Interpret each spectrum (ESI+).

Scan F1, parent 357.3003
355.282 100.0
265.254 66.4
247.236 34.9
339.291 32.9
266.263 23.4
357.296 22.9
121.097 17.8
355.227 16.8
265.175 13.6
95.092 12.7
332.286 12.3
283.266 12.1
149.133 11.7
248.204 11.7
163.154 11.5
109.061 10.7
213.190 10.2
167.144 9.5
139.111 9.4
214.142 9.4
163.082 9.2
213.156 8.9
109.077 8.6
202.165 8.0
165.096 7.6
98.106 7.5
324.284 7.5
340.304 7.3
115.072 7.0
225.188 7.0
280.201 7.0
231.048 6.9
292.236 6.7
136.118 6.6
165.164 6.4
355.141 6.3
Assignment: Ion formula probably C21H41O4+. tR 7.3 min.

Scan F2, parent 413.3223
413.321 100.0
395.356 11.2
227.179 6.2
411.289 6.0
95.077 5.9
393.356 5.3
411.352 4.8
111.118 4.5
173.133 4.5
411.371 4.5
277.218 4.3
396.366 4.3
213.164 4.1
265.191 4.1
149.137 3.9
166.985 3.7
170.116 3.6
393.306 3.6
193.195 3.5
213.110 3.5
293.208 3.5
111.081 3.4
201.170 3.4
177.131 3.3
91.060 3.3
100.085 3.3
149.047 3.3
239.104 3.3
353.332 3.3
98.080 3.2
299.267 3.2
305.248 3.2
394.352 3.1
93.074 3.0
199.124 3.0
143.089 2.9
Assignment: Ion formula probably C22H46NaO5+. This ion alone may not settle the call. tR 7.3 min.

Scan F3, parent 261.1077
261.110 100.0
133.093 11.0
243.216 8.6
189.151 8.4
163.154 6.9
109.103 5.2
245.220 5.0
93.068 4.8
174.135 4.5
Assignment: The ion is C13H18NaO4+. This ion alone may not settle the call. tR 7.3 min.

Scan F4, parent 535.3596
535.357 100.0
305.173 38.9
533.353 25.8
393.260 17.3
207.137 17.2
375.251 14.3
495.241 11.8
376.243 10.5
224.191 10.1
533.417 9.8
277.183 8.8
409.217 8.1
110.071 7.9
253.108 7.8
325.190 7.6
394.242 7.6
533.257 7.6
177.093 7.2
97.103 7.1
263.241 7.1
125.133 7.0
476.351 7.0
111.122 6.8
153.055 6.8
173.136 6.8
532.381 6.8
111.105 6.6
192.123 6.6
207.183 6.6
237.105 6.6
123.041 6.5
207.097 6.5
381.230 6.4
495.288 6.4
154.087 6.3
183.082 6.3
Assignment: By mass alone: 125.133 C9H17+, 97.103 C7H13+. Formula: undetermined. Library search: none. tR 7.3 min.

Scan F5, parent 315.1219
149.060 100.0 <C9H9O2+>
149.026 19.0
150.060 11.5
109.093 9.6
157.099 7.5
105.039 7.2
169.126 6.7
215.186 6.2
125.121 6.1
207.122 6.1
175.149 5.9
281.225 5.7
117.058 5.6
126.136 5.2
222.144 5.2
249.123 5.2
213.151 5.1
179.145 5.0
97.101 4.8 <C7H13+>
278.216 4.8
143.103 4.6
187.081 4.3
295.239 4.1
161.128 4.0
187.153 4.0
Assignment: C18H19O5+; most likely C18H18O5 as [M+H]+. No structure assigned. A better scan would help confirm this. (p = 0.78). tR 7.3 min.
Possible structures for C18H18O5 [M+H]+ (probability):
- 22% Diethylene glycol dibenzoate, O=C(OCCOCCOC(=O)c1ccccc1)c1ccccc1
- 78% other

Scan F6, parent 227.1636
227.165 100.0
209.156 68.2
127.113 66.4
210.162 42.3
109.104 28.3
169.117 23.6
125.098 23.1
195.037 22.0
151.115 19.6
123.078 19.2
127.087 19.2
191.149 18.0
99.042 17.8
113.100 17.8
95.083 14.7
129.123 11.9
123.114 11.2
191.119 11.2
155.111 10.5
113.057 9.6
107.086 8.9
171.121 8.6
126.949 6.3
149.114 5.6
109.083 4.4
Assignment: The ion is C13H23O3+. tR 7.4 min.

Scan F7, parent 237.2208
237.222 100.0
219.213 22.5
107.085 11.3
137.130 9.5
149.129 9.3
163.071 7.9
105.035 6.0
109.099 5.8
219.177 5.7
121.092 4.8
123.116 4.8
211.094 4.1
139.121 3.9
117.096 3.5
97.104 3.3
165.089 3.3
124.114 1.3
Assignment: C16H29O+; most likely C16H28O as [M+H]+. No structure assigned. tR 7.4 min.

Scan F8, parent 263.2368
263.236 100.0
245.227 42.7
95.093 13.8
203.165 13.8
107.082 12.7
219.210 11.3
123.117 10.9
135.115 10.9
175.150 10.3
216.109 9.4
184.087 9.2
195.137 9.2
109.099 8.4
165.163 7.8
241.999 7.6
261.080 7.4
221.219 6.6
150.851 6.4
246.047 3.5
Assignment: The ion is C18H31O+. tR 7.4 min.

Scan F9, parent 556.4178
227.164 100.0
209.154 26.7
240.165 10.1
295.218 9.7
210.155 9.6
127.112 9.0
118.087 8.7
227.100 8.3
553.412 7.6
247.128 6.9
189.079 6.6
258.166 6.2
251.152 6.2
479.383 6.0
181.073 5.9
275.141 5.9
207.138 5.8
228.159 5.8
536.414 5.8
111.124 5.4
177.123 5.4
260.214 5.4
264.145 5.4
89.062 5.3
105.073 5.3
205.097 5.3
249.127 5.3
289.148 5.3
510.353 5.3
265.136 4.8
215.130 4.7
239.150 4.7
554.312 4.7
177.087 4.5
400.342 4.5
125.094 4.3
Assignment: By mass alone: 118.087 C5H12NO2+, 89.062 C4H9O2+. Formula: undetermined. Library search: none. tR 7.4 min.

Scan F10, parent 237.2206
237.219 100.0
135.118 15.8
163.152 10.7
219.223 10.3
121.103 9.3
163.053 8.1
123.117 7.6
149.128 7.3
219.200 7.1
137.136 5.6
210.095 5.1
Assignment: Ion formula probably C16H29O+. tR 7.4 min.

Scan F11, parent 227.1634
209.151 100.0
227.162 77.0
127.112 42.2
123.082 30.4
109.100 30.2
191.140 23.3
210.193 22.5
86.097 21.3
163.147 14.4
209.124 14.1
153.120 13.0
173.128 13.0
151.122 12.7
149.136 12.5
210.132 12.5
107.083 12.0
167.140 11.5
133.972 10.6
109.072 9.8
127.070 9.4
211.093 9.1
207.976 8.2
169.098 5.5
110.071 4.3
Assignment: Mass differences fit CH2O2 + H2O to 163.147. Formula: undetermined. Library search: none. tR 7.4 min.

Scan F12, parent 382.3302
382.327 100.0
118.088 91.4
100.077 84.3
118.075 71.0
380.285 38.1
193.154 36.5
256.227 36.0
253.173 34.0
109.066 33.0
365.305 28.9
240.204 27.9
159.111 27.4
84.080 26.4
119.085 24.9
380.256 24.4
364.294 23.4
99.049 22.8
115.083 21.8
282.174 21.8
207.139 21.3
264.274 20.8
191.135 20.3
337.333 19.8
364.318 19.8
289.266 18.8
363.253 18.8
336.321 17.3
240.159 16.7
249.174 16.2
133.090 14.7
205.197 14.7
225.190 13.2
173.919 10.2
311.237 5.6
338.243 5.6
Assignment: The ion is C23H44NO3+. tR 7.5 min.

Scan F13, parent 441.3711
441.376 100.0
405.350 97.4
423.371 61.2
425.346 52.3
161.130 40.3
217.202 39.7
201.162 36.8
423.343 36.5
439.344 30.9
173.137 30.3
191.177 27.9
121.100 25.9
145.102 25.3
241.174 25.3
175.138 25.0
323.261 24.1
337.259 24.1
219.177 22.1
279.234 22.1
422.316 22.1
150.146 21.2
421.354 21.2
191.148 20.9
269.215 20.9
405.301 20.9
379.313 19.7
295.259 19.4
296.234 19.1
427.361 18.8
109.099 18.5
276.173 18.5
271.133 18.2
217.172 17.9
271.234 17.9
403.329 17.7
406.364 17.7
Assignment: Ion formula probably C30H49O2+. Much of the strong signal is not assigned to this ion. tR 7.6 min.

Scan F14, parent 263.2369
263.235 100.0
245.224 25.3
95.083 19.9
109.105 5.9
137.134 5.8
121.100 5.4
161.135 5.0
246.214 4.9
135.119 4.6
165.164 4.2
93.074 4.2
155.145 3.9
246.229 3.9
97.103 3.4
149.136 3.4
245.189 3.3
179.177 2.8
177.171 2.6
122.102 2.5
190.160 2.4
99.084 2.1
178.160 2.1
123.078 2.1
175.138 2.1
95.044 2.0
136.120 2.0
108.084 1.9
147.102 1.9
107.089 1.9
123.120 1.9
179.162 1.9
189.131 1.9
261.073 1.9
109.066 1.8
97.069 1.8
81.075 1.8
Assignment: The ion is C18H31O+. tR 7.6 min.

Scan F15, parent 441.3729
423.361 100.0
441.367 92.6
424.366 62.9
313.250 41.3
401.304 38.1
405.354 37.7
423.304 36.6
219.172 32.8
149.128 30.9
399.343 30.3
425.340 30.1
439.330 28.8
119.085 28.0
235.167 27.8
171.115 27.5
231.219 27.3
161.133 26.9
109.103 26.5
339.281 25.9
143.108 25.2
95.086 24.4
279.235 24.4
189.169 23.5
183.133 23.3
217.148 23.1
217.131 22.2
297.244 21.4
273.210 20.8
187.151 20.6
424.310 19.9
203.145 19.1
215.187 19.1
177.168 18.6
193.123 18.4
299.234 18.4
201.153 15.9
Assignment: Mass differences fit H2O to 423.361, 2 H2O to 405.354. Ranked ion formulas (unconfirmed): C30H49O2+ (score 0.89, explains 57%). If C30H49O2+: main product ions: 425.340 C29H45O2+, 423.361 C30H47O+, 405.354 C30H45+, 313.250 C22H33O+, 299.234 C21H31O+, 279.235 C18H31O2+, 203.145 C14H19O+, 193.123 C12H17O2+, 171.115 C13H15+, 161.133 C12H17+, 143.108 C8H15O2+, 119.085 C9H11+, 109.103 C8H13+, 95.086 C7H11+. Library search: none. tR 7.6 min.

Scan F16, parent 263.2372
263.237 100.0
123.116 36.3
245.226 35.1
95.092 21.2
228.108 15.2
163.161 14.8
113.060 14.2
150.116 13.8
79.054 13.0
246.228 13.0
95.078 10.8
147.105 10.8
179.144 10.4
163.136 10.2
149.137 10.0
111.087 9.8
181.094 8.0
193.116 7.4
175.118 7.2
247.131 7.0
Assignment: The ion is C18H31O+. A better scan would help confirm this. tR 7.6 min.

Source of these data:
Sample origin: Homo sapiens
MS platform: maXis
Study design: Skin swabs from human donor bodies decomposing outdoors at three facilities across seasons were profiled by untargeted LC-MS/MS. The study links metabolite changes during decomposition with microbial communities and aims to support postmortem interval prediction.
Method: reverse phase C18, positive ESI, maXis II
Clinical group: deceased
Treatment: decomposition of donor body outdoors
Extract: 80% methanol
Material: skin swab
Dataset: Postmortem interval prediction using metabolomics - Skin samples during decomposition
